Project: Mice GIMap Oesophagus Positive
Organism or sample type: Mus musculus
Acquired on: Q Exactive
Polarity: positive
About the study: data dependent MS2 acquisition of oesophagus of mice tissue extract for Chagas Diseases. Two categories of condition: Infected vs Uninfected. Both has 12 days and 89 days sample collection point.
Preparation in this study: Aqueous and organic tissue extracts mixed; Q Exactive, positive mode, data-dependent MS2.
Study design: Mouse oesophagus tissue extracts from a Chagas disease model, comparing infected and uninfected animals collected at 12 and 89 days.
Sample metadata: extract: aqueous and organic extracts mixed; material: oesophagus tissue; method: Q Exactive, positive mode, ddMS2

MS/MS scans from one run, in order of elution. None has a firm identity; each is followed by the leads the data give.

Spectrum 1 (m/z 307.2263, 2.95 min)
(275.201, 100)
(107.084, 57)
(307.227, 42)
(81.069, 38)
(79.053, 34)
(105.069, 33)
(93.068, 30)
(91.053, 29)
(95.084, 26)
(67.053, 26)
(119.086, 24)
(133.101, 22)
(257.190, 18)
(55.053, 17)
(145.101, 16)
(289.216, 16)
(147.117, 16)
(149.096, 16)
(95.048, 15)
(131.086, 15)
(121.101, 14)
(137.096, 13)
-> Mass differences fit H2O to 289.216, CH4O to 275.201. Fragment formulas: 275.201 C18H27O2+, 119.086 C9H11+. The ion is C19H31O3+.

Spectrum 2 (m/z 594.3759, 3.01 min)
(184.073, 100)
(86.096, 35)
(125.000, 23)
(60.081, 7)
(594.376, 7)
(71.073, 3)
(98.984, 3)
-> Probably PC 21:1;O, C29H57NO9P, as [M]+. Confidence 0.76.

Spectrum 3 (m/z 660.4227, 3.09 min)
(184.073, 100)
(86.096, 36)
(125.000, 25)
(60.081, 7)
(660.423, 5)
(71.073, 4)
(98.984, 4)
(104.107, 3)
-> A weak lead: PC 26:2;O2, C34H64NO10P, [M+H-H2O]+. Confidence 0.51.

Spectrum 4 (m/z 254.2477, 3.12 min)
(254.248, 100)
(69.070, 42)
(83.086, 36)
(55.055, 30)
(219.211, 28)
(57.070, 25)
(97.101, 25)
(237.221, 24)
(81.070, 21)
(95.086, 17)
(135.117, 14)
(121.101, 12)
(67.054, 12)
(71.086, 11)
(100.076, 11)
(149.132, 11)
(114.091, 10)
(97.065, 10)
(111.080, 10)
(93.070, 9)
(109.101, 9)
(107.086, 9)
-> Mass differences fit NH3 to 237.221, H2O + NH3 to 219.211. Fragments: 83.086 C6H11+, 69.070 C5H9+, 55.055 C4H7+. Likely formula C16H31NO ([M+H]+, ion C16H32NO+). Likely class: Fatty Acyls. Confidence 0.75.

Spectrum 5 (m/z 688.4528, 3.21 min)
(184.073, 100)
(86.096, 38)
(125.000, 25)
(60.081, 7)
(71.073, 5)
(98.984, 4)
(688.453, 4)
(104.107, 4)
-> Assigned ions: 184.073 C5H15NO4P+, 125.000 C2H6O4P+, 86.096 C5H12N+. Best ion formula, uncertain: C36H67NO9P+. Confidence 0.88.

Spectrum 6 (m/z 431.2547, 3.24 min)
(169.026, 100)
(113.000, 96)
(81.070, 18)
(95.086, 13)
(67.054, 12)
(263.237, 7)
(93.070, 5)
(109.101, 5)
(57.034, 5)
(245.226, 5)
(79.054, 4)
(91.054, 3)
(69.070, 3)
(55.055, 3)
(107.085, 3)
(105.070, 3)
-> Best ion formula, uncertain: C22H40O6P+. Another ion of the same compound would help confirm this. Confidence 0.88.

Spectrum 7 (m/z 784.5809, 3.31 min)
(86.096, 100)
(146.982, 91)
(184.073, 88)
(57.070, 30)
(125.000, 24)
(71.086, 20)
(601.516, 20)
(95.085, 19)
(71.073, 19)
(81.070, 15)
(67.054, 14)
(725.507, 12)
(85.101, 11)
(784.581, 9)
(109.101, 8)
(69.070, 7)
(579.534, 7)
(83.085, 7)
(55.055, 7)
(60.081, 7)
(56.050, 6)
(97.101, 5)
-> Mass differences fit C3H9N to 725.507. The ion is C42H84NNaO8P+. Likely class: Glycerophospholipids. Confidence 0.95.

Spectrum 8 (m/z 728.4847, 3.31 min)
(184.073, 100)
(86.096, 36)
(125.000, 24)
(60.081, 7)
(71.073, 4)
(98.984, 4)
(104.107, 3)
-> Tentative formulas, best first: C39H71NO9P+ 0.66. If right, neutral C39H70NO9P, [M+H]+. If C39H71NO9P+: fragments: 184.073 C5H15NO4P+, 125.000 C2H6O4P+, 86.096 C5H12N+. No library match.

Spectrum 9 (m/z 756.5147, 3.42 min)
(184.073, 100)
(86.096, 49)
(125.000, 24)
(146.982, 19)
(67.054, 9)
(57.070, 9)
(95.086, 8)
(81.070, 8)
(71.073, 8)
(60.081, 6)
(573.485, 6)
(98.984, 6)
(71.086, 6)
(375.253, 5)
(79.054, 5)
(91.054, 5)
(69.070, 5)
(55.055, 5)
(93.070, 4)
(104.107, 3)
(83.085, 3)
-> Fragments with one fitting formula: 86.096 C5H12N+, 67.054 C5H7+, 57.070 C4H9+. Tentative formulas, best first: C39H76NNaO9P+ 0.20. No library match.

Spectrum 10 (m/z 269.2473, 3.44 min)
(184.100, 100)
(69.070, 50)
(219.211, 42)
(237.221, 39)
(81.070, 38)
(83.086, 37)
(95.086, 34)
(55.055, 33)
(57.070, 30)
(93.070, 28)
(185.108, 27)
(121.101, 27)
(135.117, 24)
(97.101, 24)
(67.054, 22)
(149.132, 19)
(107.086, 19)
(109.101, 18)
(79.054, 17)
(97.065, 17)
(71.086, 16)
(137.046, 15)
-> Mass differences fit CH4O to 237.221. Main product ions: 237.221 C16H29O+, 219.211 C16H27+, 81.070 C6H9+, 69.070 C5H9+. The ion is C17H33O2+. Likely class: Fatty Acyls. Confidence 1.00.

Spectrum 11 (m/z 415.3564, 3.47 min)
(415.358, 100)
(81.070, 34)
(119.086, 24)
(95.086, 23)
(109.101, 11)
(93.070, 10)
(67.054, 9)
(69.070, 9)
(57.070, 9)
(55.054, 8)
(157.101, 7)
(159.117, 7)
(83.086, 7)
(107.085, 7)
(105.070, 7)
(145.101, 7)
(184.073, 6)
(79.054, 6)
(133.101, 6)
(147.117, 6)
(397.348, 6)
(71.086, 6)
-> Likely formula C28H46O2 ([M+H]+, ion C28H47O2+). Likely class: Steroids and steroid derivatives. Confidence 0.83.
Ranked candidates for C28H46O2 [M+H]+: 7-Ketocampesterol, CC(C)C(C)CCC(C)C1CCC2C3C(=O)C=C4CC(O)CCC4(C)C3CCC12C: 0.12; CC(C)C(C)CCC(C)C1CCC2C3C(C=O)=C4CC(O)CCC4(C)C3CCC12C: 0.10; 5a-Campestan-3,6-dion, CC(C)C(C)CCC(C)C1CCC2C3CC(=O)C4CC(=O)CCC4(C)C3CCC12C: 0.04; CCC(CCCC1CCC2C3C(=O)C=C4CC(O)CCC4(C)C3CCC12C)C(C)C: 0.04; CC(CCCC(C)(C)C)C1CCC2C3C(=O)C=C4CC(O)CCC4(C)C3CCC12C: 0.03; something else: 0.67

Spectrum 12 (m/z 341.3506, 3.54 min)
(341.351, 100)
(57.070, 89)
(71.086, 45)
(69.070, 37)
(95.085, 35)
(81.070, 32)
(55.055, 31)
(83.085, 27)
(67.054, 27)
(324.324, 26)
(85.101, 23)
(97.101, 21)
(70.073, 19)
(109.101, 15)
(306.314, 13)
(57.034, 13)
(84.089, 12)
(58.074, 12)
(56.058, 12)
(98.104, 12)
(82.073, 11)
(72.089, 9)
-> Mass differences fit NH3 to 324.324, H2O + NH3 to 306.314. Fragments with one fitting formula: 71.086 C5H11+, 69.070 C5H9+, 57.070 C4H9+. No confident formula. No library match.

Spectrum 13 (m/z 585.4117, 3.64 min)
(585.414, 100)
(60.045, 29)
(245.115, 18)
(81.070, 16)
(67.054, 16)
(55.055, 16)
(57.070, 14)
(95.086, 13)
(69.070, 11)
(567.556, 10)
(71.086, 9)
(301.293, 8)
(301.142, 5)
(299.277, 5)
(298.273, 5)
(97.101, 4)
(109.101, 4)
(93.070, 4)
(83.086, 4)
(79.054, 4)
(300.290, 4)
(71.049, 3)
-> Fragments with one fitting formula: 81.070 C6H9+, 67.054 C5H7+, 60.045 C2H6NO+. No confident formula. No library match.

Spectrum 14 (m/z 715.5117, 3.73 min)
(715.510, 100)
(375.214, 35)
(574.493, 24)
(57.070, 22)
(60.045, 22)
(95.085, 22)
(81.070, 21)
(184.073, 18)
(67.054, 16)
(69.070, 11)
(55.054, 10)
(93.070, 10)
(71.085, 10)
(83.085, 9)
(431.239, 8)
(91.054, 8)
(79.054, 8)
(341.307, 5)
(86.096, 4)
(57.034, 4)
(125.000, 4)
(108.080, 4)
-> Mass differences fit C2H8NO4P to 574.493. Fragments with one fitting formula: 95.085 C7H11+, 60.045 C2H6NO+, 57.070 C4H9+. No confident formula. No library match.

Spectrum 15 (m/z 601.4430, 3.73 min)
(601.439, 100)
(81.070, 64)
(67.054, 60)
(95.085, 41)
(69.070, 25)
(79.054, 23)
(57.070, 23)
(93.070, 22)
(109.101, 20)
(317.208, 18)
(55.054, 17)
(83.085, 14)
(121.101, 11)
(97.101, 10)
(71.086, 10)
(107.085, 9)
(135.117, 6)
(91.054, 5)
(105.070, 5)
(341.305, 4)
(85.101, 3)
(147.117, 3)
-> Fragments with one fitting formula: 95.085 C7H11+, 81.070 C6H9+, 67.054 C5H7+. Tentative formulas, best first: C35H62NaO6+ 0.15. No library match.
